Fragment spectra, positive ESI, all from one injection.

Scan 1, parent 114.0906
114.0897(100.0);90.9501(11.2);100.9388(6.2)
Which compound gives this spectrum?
Ion formula C6H12NO+; adduct and structure open. A better scan would help confirm this. Retention 111 s.

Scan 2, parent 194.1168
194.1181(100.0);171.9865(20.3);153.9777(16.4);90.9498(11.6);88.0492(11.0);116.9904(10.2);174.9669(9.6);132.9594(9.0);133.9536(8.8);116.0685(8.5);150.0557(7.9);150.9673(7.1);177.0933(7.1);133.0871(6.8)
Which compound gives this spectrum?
Tentative composition C11H16NO2+. A better scan would help confirm this. Retention 97 s.

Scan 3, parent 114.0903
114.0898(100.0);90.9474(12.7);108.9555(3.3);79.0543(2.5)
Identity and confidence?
Ion formula C6H12NO+; adduct and structure open. A better scan would help confirm this. Retention 113 s.

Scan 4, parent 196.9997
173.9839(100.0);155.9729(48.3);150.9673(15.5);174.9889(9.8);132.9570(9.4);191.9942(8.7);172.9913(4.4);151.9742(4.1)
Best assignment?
Reads as inorganic or metal-containing ion. Retention 118 s.

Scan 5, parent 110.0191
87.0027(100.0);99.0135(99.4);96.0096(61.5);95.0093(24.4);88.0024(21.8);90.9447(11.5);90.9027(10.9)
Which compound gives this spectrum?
Reads as magnesium adduct ion (MgC2H7O2Na+). Retention 138 s.

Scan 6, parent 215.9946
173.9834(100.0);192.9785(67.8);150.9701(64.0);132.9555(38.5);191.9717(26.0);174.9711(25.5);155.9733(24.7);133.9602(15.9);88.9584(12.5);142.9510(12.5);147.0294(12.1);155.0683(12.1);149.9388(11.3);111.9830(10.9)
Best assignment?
Reads as inorganic or metal-containing ion. Retention 92 s.

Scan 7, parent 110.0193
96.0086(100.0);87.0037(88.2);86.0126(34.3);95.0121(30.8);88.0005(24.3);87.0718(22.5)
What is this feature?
Reads as magnesium adduct ion (MgC2H7O2Na+). A better scan would help confirm this. Retention 102 s.

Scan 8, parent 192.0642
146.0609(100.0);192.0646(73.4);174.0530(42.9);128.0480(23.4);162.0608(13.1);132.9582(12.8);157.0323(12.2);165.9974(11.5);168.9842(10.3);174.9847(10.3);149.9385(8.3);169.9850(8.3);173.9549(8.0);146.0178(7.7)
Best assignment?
[M+H]+ of C10H9NO3; best candidate, uncertain: (2-oxo-2,3-dihydro-1H-indol-3-yl)acetic acid, O=C(O)CC1C(O)=Nc2ccccc21. A better scan would help confirm this. Retention 138 s.
Ranked candidates for C10H9NO3 [M+H]+: 0.59 (2-oxo-2,3-dihydro-1H-indol-3-yl)acetic acid, O=C(O)CC1C(O)=Nc2ccccc21; 0.41 none of these
Fragment ions: 128.0480 C9H6N+; 146.0609 C9H8NO+; 192.0646 C10H10NO3+ precursor

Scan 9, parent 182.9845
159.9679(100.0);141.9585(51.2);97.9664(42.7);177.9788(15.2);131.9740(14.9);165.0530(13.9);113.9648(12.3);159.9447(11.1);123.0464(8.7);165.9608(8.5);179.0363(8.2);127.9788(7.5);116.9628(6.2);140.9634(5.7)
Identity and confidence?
Reads as inorganic or metal-containing ion. Retention 102 s.

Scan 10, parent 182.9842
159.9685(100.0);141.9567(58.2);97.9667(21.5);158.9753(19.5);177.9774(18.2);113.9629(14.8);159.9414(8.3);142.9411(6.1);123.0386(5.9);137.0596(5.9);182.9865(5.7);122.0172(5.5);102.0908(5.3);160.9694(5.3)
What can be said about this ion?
Reads as inorganic or metal-containing ion. Retention 107 s.

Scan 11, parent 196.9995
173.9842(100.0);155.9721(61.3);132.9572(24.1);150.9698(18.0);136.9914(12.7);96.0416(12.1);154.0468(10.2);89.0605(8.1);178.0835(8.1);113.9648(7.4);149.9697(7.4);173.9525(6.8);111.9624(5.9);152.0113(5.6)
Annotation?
Reads as inorganic or metal-containing ion. Retention 119 s.

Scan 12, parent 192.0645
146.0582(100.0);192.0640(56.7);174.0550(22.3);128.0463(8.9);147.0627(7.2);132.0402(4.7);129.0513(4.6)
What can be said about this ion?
Ion formula C10H10NO3+; adduct and structure open. A better scan would help confirm this. Retention 141 s.

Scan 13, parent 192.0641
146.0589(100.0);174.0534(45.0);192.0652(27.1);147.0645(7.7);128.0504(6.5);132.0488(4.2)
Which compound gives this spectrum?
Likely formula C10H9NO3 ([M+H]+, ion C10H10NO3+). A better scan would help confirm this. Retention 143 s.
Fragment ions: 128.0504 C9H6N+; 146.0589 C9H8NO+; 174.0534 C10H8NO2+; 192.0652 C10H10NO3+ precursor

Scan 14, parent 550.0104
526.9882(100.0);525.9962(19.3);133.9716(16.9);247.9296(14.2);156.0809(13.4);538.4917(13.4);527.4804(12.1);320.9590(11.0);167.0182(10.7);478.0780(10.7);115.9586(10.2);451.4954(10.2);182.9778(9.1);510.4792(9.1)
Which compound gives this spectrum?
Fragments with one fitting formula: 156.0809 C11H10N+. Retention 131 s.

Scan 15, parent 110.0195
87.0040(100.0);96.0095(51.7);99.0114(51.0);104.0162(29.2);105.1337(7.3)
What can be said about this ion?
Reads as magnesium adduct ion (MgC2H7O2Na+). A better scan would help confirm this. Retention 109 s.

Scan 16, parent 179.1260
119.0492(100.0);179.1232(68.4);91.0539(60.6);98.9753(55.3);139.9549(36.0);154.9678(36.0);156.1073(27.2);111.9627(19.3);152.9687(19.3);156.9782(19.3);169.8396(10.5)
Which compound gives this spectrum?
Tentative composition C11H16NO+. The selected precursor is its M+1 isotope peak. Retention 100 s.

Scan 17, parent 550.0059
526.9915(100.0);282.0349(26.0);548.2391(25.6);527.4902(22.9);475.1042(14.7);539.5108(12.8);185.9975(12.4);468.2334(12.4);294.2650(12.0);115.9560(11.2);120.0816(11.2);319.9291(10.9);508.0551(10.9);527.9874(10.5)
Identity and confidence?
Fragments with one fitting formula: 120.0816 C8H10N+. Retention 118 s.

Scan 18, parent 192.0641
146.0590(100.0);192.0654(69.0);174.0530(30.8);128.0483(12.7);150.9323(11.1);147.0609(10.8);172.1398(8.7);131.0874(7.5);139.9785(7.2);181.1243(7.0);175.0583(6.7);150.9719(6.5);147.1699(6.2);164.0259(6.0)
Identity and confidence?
Likely formula C10H9NO3 ([M+H]+, ion C10H10NO3+). A better scan would help confirm this. Retention 142 s.
Ranked candidates for C10H9NO3 [M+H]+: 0.35 5-hydroxyindole-3-acetic acid, O=C(O)Cc1c[nH]c2ccc(O)cc12; 0.10 (2-oxo-2,3-dihydro-1H-indol-3-yl)acetic acid, O=C(O)CC1C(O)=Nc2ccccc21; 0.55 none of these
Fragment ions: 128.0483 C9H6N+; 146.0590 C9H8NO+; 192.0654 C10H10NO3+ precursor

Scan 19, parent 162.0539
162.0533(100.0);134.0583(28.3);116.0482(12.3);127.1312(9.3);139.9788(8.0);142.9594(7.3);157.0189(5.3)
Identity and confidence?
Ion formula C9H8NO2+; adduct and structure open. A better scan would help confirm this. Retention 123 s.

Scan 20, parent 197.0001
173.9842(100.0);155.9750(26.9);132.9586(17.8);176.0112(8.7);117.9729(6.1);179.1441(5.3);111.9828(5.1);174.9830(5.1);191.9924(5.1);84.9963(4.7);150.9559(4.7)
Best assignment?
Reads as inorganic or metal-containing ion. Retention 150 s.

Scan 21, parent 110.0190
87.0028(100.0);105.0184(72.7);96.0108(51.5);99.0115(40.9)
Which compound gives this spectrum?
Reads as magnesium adduct ion (MgC2H7O2Na+). A better scan would help confirm this. Retention 130 s.

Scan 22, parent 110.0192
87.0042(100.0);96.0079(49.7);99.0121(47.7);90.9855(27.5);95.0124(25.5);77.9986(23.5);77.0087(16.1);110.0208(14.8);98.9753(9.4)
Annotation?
Reads as magnesium adduct ion (MgC2H7O2Na+). Retention 132 s.

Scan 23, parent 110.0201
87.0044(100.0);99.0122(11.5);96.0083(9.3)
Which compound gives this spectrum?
Reads as magnesium adduct ion (MgC2H4N3O+). A better scan would help confirm this. Retention 103 s.

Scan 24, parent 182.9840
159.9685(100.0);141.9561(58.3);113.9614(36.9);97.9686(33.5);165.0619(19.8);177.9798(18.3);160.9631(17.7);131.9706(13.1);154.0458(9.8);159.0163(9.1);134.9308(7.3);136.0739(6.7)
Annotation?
Reads as inorganic or metal-containing ion. Retention 100 s.

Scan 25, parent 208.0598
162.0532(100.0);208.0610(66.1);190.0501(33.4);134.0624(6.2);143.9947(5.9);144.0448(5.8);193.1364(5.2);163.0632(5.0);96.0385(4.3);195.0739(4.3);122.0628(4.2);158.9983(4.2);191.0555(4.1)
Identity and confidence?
Ion formula C10H10NO4+; adduct and structure open. A better scan would help confirm this. Retention 116 s.

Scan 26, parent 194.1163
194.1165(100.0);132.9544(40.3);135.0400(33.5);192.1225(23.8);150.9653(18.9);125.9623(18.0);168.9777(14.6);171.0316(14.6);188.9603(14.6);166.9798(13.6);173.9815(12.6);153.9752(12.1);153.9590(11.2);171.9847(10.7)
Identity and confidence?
Tentative composition C11H16NO2+. A better scan would help confirm this. Much of the strong signal is not assigned to this ion. Retention 93 s.

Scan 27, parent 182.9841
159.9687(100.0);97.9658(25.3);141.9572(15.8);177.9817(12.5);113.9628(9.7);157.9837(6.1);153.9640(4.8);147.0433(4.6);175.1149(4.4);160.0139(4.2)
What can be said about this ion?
Reads as inorganic or metal-containing ion. Retention 98 s.

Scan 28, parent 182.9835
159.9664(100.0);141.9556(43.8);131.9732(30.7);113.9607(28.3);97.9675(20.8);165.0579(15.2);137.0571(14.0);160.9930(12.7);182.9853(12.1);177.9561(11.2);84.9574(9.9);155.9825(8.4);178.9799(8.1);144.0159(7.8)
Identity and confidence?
Reads as inorganic or metal-containing ion. Retention 109 s.

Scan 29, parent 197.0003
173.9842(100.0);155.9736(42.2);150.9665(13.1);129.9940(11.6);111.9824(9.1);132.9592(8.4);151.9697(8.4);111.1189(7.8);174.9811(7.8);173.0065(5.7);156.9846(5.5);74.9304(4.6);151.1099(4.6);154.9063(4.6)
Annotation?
Reads as inorganic or metal-containing ion. Retention 120 s.

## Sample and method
Acquired on: maXis
Sample: run type: pooled QC
Data set: CalTech murine model autism study
Keywords: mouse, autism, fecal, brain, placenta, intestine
